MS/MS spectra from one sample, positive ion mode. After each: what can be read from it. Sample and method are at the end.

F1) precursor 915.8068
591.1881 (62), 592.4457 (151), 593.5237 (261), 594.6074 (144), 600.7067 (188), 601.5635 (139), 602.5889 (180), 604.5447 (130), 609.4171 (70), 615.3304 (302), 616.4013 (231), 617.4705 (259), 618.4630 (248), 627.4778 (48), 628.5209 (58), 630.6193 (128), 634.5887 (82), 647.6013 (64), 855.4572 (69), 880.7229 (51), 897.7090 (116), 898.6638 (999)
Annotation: Best ion formula, uncertain: C57H107N2O6+. Another ion of the same compound would help confirm this. RT 1657 s.

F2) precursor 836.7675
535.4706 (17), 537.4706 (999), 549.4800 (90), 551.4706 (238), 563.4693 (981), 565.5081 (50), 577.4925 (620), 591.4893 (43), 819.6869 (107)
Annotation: Best ion formula, uncertain: C52H102NO6+. Some main peaks are unassigned, so the spectrum may be mixed. RT 1663 s.

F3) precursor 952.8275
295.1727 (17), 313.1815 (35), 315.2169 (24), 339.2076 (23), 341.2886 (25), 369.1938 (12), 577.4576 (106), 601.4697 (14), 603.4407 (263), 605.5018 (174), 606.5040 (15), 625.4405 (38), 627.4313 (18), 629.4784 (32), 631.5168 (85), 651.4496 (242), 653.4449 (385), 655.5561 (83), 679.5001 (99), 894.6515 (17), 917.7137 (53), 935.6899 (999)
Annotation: Best ion formula, uncertain: C61H110NO6+. Some main peaks are unassigned, so the spectrum may be mixed. RT 1665 s.

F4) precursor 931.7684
355.2988 (22), 577.6106 (34), 599.5009 (359), 600.5976 (58), 601.5793 (28), 603.5520 (34), 605.6143 (29), 621.5470 (17), 625.5350 (349, C36H74NaO6+), 626.5285 (71), 627.5573 (293, C38H75O6+), 628.6252 (59), 647.5353 (431), 648.5502 (116), 649.5332 (999, C38H74NaO6+), 650.5153 (221), 651.5593 (71), 652.6794 (17), 653.5580 (42), 675.5542 (571), 676.6179 (119), 913.8923 (23)
Annotation: Best ion formula, uncertain: C59H104NaO6+. RT 1665 s.

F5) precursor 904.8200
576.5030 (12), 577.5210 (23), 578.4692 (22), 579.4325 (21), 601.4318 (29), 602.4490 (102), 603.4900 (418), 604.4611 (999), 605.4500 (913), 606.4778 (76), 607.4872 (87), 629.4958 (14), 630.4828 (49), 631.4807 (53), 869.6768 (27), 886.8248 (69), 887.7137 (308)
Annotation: Best ion formula, uncertain: C57H108NO6+. What was isolated is the M+2 isotope of that ion. RT 1674 s.

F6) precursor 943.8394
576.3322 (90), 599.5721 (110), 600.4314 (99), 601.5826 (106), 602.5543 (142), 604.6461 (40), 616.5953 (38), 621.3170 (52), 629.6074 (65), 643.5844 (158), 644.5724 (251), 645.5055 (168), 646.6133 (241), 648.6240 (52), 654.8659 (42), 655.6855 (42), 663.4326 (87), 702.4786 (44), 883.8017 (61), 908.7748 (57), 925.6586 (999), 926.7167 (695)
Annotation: Best ion formula, uncertain: C59H111N2O6+. Another ion of the same compound would help confirm this. RT 1678 s.

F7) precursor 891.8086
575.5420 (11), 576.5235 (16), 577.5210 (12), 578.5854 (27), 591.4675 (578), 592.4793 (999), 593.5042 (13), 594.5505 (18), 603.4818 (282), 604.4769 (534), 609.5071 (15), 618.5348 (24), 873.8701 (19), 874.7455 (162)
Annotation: The ion is C55H107N2O6+. Another ion of the same compound would help confirm this. Some main peaks are unassigned, so the spectrum may be mixed. RT 1678 s.

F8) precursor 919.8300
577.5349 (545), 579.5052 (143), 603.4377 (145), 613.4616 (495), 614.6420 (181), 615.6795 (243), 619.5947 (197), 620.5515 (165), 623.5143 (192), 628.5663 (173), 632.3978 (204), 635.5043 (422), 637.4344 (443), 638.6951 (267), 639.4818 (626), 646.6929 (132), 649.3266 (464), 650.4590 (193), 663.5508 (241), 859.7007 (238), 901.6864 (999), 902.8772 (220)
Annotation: Best ion formula, uncertain: C57H109N2O6+. What was isolated is the M+2 isotope of that ion. RT 1679 s.

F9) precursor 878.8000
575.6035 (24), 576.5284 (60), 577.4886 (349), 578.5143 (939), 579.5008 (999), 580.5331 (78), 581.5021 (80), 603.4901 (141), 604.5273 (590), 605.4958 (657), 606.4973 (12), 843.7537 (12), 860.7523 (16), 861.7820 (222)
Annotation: Best ion formula, uncertain: C55H106NO6+. What was isolated is the M+2 isotope of that ion. RT 1680 s.

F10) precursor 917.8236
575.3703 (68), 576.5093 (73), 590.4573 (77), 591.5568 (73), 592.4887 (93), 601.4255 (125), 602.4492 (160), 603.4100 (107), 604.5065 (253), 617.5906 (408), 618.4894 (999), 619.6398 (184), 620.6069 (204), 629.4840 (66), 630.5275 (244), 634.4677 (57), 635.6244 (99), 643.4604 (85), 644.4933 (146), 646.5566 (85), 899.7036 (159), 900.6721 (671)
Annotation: Best ion formula, uncertain: C57H109N2O6+. This scan alone may not settle the call. RT 1681 s.

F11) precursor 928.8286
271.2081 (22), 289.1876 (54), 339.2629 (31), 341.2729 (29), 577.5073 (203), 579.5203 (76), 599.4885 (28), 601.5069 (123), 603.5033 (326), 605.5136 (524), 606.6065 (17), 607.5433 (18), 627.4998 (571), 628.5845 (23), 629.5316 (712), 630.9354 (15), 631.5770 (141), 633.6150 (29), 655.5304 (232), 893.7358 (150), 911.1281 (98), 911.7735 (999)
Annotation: Best ion formula, uncertain: C59H110NO6+. This scan alone may not settle the call. RT 1685 s.

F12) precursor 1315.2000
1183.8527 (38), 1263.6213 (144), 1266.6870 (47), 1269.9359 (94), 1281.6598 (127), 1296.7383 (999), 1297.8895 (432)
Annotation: Best ion formula, uncertain: C90H156NO4+. Another ion of the same compound would help confirm this. RT 1689 s.

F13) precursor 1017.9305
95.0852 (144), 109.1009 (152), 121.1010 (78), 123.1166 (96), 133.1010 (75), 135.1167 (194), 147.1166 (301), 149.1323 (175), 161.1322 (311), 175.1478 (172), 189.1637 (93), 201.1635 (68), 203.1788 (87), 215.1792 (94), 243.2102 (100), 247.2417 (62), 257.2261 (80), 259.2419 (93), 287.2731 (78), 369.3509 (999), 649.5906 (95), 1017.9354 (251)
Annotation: By mass alone: 161.1322 C12H17+, 149.1323 C11H17+, 147.1166 C11H15+, 135.1167 C10H15+, 133.1010 C10H13+, 123.1166 C9H15+, 121.1010 C9H13+, 109.1009 C8H13+, 95.0852 C7H11+. RT 1689 s.

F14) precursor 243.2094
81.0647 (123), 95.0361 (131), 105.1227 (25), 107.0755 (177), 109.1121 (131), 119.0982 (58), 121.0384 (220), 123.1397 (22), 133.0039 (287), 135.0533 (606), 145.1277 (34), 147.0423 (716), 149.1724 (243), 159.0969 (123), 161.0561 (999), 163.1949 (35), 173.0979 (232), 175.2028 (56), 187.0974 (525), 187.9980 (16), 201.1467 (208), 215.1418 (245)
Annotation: The ion is C18H27+. This scan alone may not settle the call. Some main peaks are unassigned, so the spectrum may be mixed. RT 1689 s.

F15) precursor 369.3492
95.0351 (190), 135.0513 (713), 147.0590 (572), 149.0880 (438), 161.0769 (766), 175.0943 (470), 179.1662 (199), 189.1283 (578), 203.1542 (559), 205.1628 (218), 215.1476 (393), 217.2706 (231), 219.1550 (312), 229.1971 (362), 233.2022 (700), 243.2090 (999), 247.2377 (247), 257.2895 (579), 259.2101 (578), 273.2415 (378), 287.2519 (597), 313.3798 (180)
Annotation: Best ion formula, uncertain: C27H45+. This scan alone may not settle the call. Some main peaks are unassigned, so the spectrum may be mixed. RT 1691 s.

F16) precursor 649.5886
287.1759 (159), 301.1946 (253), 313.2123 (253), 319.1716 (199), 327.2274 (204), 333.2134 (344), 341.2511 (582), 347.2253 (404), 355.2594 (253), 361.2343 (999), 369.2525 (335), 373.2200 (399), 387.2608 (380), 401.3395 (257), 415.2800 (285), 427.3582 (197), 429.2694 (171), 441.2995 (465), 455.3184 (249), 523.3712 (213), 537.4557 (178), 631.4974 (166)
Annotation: Best ion formula, uncertain: C45H77O2+. This scan alone may not settle the call. Some main peaks are unassigned, so the spectrum may be mixed. RT 1691 s.

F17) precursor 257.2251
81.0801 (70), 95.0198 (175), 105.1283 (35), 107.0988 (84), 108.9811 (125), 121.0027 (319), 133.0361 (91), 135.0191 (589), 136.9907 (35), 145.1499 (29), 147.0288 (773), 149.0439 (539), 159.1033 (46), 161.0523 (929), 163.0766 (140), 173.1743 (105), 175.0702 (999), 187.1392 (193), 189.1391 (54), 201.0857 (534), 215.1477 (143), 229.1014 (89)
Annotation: The ion is C19H29+. This scan alone may not settle the call. Some main peaks are unassigned, so the spectrum may be mixed. RT 1691 s.

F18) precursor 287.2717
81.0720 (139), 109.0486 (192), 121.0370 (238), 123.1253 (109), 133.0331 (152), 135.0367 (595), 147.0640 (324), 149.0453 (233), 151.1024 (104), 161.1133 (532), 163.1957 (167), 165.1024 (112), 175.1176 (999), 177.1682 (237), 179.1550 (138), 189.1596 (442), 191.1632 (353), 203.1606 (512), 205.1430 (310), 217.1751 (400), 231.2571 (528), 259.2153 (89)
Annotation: The ion is C21H35+. This scan alone may not settle the call. Some main peaks are unassigned, so the spectrum may be mixed. RT 1692 s.

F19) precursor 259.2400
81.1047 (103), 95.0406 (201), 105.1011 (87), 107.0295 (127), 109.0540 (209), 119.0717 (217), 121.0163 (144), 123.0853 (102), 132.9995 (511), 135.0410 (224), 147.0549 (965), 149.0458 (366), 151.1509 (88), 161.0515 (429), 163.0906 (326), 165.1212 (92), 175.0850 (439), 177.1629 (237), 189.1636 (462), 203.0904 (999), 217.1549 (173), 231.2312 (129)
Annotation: The ion is C19H31+. This scan alone may not settle the call. Some main peaks are unassigned, so the spectrum may be mixed. RT 1694 s.

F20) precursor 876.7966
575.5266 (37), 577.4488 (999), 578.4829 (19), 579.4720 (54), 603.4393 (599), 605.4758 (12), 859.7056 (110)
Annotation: Best ion formula, uncertain: C55H106NO6+. This scan alone may not settle the call. Some main peaks are unassigned, so the spectrum may be mixed. RT 1695 s.

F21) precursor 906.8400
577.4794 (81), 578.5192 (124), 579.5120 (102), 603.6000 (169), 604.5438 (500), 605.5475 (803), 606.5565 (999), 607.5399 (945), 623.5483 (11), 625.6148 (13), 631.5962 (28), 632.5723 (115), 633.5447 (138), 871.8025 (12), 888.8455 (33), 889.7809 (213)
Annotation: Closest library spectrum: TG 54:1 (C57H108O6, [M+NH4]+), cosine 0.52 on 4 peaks; too weak to name it. RT 1698 s.

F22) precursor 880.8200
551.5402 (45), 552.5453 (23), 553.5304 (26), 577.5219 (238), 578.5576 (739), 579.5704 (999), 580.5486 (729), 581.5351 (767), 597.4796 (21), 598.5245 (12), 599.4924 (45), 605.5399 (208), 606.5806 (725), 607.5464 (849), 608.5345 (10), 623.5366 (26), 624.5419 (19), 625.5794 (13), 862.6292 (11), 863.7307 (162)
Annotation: Best ion formula, uncertain: C55H108NO6+. What was isolated is the M+2 isotope of that ion. RT 1700 s.

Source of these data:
Organism: Homo sapiens
Acquired on: LTQ Velos ETD
Study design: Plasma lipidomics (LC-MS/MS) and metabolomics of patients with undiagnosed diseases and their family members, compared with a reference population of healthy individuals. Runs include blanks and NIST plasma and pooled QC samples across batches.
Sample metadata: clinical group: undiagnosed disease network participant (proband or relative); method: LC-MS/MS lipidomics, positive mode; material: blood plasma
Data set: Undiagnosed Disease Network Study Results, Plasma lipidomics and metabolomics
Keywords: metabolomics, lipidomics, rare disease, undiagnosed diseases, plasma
